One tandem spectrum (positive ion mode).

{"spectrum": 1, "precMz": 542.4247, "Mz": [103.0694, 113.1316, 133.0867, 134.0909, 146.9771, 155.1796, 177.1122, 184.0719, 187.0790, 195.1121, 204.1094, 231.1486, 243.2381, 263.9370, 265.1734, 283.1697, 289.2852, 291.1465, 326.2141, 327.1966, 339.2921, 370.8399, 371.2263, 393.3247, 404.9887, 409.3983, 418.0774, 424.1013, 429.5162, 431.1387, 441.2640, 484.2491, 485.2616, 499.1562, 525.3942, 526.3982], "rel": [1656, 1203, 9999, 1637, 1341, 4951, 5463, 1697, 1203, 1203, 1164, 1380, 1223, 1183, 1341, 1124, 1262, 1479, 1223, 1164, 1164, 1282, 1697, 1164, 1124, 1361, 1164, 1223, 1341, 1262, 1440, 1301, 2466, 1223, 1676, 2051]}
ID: Precursor loses NH3 to 525.3942. Fragments: 525.3942 C27H57O9+, 371.2263 C16H35O9+, 177.1122 C8H17O4+, 155.1796 C11H23+. Ion formula probably C27H60NO9+. Retention time: 9.1 min.

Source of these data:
Organism or sample type: Homo sapiens
Mass spectrometer: maXis
Run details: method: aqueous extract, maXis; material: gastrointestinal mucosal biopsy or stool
Data set: Human dataset
Tags: Human, Gastrointestinal tract
